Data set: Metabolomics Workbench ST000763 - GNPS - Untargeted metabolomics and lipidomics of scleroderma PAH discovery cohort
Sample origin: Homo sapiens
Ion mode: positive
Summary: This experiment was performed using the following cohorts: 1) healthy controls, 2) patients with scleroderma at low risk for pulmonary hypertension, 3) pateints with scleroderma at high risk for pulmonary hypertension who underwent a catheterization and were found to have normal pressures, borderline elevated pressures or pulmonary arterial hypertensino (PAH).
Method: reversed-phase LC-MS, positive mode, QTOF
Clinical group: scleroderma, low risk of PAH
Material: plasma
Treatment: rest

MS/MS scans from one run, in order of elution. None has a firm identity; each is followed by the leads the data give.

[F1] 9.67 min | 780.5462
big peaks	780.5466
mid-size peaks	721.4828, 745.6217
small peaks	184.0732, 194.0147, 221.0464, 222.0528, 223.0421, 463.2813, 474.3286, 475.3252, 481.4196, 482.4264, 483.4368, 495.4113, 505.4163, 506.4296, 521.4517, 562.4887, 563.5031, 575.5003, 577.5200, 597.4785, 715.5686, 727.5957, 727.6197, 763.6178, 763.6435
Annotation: Ion formula probably C42H80NNaO8P+.

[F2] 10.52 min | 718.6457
big peaks	718.6483 [C49H84NO2+ (precursor)]
mid-size peaks	369.3501 [C27H45+], 370.3568, 371.3562 [C26H45N+•]
small peaks	147.1156, 161.1311, 184.0721, 396.3722, 397.3632, 398.3936, 701.7215
Annotation: Ion formula C49H84NO2+; adduct and structure open. Likely class: Steroids and steroid derivatives. (p = 0.97)

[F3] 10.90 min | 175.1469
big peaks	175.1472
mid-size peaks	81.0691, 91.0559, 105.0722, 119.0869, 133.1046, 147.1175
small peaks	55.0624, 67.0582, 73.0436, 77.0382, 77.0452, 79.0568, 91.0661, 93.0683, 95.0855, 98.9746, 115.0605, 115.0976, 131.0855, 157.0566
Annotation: Ion formula probably C13H19+. Possibly formed in the source.

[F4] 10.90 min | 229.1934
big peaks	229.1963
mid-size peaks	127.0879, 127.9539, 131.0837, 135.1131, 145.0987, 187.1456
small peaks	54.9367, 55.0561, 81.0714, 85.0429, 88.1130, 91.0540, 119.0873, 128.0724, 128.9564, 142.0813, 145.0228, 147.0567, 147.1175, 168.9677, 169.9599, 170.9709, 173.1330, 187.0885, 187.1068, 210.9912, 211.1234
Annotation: Ion formula probably C17H25+. This spectrum alone may not be enough to confirm it.

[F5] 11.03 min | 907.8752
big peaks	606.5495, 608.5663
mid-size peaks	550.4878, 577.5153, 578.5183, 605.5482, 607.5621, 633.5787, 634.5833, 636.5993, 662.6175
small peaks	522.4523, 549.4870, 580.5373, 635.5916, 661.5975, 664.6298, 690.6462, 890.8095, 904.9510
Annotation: Ion formula probably C57H115N2O5+. This ion alone may not settle the call.

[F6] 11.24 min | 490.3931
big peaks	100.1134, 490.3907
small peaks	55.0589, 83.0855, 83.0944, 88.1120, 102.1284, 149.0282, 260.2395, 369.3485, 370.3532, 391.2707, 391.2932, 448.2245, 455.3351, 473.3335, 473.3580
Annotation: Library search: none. No confident formula. Fragments with one fitting formula: 88.1120 C5H14N+, 83.0855 C6H11+.

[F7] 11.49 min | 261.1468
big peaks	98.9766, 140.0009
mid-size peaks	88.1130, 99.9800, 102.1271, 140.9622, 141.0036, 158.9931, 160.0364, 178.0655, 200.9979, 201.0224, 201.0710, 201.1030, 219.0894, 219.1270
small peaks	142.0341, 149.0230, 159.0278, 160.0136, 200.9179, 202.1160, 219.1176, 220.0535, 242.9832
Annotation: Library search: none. No confident formula. Fragments with one fitting formula: 102.1271 C6H16N+, 88.1130 C5H14N+.

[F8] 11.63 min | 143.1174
big peaks	101.1077 [C5H13N2+ (loss of C2H2O)], 143.1176 [C7H15N2O+ (precursor)]
mid-size peaks	59.0632, 84.0819, 102.0919 [C5H12NO+ (loss of C2H3N)]
small peaks	60.0459, 101.0355
Annotation: Ion C7H15N2O+, likely [M+H]+ of C7H14N2O; structure open. (p = 0.83)

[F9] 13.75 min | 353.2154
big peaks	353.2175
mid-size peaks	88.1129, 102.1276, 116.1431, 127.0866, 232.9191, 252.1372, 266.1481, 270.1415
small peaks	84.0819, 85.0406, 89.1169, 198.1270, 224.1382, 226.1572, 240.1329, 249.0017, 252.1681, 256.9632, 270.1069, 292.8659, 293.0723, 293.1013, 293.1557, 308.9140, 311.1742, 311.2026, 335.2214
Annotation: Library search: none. No confident formula. Fragments with one fitting formula: 116.1431 C7H18N+, 102.1276 C6H16N+, 88.1129 C5H14N+, 85.0406 C3H5N2O+.

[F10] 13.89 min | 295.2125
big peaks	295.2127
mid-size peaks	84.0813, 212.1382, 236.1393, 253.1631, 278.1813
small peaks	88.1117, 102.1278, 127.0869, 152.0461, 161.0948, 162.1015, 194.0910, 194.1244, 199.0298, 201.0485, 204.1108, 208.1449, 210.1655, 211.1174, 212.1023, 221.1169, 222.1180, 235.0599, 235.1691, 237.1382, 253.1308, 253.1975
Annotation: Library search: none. No confident formula. Losses from the precursor: C3H9N to 236.1393. Fragments with one fitting formula: 127.0869 C6H11N2O+, 102.1278 C6H16N+, 88.1117 C5H14N+, 84.0813 C5H10N+.

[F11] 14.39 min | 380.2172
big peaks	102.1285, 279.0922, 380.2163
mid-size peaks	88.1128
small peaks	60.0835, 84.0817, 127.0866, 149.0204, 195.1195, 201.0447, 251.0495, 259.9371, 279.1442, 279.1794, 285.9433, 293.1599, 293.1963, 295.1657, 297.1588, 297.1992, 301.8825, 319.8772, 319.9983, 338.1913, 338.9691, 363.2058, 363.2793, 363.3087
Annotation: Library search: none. No confident formula. Fragments with one fitting formula: 102.1285 C6H16N+, 88.1128 C5H14N+.

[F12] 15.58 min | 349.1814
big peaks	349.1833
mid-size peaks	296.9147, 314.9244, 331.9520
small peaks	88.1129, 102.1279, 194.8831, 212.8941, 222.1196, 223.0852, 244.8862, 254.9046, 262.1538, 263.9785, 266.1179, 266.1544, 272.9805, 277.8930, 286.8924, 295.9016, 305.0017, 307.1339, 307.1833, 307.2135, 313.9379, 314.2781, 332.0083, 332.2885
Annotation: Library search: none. No confident formula. Fragments with one fitting formula: 102.1279 C6H16N+, 88.1129 C5H14N+.

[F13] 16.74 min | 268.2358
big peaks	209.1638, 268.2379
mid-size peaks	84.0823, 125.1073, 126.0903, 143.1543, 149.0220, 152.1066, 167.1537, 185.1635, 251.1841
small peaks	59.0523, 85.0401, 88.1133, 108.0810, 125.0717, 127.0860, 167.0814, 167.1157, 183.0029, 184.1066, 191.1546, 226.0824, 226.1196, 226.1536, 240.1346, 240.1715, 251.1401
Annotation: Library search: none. No confident formula. Losses from the precursor: C3H9N to 209.1638. Fragments with one fitting formula: 143.1543 C8H19N2+.

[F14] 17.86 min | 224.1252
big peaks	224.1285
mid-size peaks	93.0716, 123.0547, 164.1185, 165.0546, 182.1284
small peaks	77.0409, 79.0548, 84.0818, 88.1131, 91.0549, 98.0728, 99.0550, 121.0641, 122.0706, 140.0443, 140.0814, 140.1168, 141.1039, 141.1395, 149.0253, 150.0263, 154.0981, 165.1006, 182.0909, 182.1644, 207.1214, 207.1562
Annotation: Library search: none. No confident formula. Fragments with one fitting formula: 84.0818 C5H10N+.

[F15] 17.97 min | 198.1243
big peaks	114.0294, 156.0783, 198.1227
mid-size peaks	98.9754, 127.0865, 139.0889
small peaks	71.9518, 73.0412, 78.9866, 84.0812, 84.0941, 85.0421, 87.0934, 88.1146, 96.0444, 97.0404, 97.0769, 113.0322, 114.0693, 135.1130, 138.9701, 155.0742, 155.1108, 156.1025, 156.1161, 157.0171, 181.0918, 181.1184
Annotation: Ion formula probably C9H16N3O2+. A better scan would help confirm this.

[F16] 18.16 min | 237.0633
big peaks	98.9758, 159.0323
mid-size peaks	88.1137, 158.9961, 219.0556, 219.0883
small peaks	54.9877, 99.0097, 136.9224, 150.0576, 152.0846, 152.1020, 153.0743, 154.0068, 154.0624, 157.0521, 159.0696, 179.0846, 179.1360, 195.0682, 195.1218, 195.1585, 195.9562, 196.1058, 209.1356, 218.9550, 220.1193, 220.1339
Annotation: Likely metal adduct ion. (p = 0.56)

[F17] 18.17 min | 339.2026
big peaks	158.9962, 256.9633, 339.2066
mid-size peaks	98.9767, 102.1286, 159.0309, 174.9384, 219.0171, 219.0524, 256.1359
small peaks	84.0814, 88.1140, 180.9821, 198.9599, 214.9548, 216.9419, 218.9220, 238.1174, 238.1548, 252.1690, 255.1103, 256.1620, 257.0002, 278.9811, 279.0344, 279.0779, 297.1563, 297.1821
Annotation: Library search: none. No confident formula. Fragments with one fitting formula: 102.1286 C6H16N+, 84.0814 C5H10N+.

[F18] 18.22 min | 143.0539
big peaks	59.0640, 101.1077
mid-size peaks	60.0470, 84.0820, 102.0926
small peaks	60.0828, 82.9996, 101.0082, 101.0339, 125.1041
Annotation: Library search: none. No confident formula. Fragments with one fitting formula: 101.0339 C3H5N2O2+.

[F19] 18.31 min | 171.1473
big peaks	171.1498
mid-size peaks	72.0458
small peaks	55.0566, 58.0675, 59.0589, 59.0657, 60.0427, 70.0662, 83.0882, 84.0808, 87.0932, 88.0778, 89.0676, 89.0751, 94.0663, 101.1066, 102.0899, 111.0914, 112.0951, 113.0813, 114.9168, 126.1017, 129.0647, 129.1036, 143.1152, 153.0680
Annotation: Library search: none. No confident formula. Fragments with one fitting formula: 126.1017 C6H12N3+, 113.0813 C4H9N4+, 111.0914 C6H11N2+, 101.1066 C5H13N2+, 84.0808 C5H10N+.

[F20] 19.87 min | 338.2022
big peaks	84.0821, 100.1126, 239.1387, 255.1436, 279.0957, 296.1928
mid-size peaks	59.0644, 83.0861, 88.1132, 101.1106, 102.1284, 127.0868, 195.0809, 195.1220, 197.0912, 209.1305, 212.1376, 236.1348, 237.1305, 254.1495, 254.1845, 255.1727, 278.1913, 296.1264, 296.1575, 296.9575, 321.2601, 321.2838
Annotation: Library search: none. No confident formula. Losses from the precursor: C2H2O to 296.1928, C3H6 to 296.1575. Fragments with one fitting formula: 127.0868 C6H11N2O+, 102.1284 C6H16N+, 100.1126 C6H14N+, 83.0861 C6H11+.
